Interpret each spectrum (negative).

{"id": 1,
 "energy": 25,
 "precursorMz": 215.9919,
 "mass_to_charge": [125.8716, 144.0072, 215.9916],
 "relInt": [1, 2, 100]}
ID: Likely inorganic or metal-containing ion. A better scan would help confirm this. Estimated probability 0.78. The spectrum may be mixed. tR 0.8 min.

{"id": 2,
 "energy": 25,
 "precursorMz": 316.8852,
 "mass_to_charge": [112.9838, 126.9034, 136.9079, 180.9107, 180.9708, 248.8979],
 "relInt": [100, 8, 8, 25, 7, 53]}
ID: Likely inorganic or metal-containing ion. Estimated probability 0.80. The spectrum may be mixed. tR 0.8 min.

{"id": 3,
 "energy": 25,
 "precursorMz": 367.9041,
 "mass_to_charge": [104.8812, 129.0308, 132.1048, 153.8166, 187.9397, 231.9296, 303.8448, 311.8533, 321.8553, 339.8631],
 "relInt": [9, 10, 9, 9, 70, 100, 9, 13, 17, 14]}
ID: Likely inorganic or metal-containing ion. Estimated probability 0.80. tR 0.7 min.

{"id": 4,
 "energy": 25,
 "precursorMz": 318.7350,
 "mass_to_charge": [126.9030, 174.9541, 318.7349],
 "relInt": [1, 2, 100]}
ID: Likely inorganic or metal-containing ion. A better scan would help confirm this. Estimated probability 0.78. tR 0.8 min.

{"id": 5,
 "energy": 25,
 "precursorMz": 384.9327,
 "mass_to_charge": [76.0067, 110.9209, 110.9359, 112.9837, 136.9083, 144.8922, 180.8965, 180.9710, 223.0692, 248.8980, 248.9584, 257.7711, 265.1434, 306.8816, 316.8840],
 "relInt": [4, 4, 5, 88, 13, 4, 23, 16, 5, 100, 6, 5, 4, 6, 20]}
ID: Likely inorganic or metal-containing ion. Estimated probability 0.80. tR 0.8 min.

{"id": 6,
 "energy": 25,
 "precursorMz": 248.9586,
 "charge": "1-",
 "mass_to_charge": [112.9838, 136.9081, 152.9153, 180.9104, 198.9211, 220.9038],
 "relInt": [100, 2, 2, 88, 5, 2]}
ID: Likely inorganic or metal-containing ion. A better scan would help confirm this. Estimated probability 0.78. The spectrum may be mixed. tR 0.8 min.

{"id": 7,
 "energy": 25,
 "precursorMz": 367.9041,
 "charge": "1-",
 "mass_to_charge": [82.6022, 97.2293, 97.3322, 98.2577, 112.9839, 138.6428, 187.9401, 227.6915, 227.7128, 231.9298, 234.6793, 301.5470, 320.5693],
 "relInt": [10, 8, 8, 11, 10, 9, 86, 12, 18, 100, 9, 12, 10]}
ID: Likely inorganic or metal-containing ion. Estimated probability 0.80. tR 0.8 min.

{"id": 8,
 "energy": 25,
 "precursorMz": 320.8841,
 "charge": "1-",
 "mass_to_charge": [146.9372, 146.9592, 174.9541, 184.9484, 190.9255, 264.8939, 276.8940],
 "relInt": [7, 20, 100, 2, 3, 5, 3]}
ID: Likely inorganic or metal-containing ion. Estimated probability 0.80. tR 0.7 min.

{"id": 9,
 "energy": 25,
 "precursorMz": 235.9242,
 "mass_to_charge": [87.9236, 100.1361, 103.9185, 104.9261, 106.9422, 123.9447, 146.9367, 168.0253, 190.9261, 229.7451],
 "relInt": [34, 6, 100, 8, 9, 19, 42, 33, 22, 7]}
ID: Likely inorganic or metal-containing ion. Estimated probability 0.80. tR 0.7 min.

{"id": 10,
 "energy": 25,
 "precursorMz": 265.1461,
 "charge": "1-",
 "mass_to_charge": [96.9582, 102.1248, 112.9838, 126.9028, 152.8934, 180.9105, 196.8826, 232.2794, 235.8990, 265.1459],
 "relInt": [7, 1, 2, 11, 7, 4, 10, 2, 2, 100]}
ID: Likely inorganic or metal-containing ion. Estimated probability 0.80. tR 0.8 min.

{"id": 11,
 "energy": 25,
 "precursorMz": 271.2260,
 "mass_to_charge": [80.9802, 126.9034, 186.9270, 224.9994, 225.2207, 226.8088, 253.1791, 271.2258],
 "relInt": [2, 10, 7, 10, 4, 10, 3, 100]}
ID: Best ion formula, uncertain: C16H31O3-. tR 0.8 min.

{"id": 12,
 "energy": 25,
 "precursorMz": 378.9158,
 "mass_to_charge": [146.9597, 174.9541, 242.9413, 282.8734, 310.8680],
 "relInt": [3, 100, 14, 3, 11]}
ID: Likely inorganic or metal-containing ion. Estimated probability 0.80. tR 0.7 min.

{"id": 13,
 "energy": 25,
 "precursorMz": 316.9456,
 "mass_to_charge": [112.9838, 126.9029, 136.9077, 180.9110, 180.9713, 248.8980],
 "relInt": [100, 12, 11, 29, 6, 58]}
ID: Likely inorganic or metal-containing ion. Estimated probability 0.80. The spectrum may be mixed. tR 0.7 min.

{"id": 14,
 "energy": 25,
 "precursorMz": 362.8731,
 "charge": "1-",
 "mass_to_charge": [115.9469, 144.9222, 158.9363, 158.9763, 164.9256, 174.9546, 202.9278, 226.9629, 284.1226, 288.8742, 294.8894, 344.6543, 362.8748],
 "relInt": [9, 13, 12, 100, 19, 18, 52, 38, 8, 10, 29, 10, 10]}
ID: Likely inorganic or metal-containing ion. Estimated probability 0.80. tR 0.8 min.

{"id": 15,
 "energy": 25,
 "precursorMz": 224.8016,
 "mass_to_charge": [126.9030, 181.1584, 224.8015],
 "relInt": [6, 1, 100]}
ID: Likely inorganic or metal-containing ion. A better scan would help confirm this. Estimated probability 0.78. tR 0.8 min.

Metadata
Organism: Mus musculus
Acquired on: Thermo Q Exactive Plus Orbitrap
Preparation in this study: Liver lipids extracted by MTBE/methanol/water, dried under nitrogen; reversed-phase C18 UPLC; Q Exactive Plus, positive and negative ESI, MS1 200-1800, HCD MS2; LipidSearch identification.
Material: liver
Method: negative mode, reversed phase C18
Time: 16 weeks
Treatment: normal diet
Genotype: LBP overexpression knock-in (LBP KI/KI)
Data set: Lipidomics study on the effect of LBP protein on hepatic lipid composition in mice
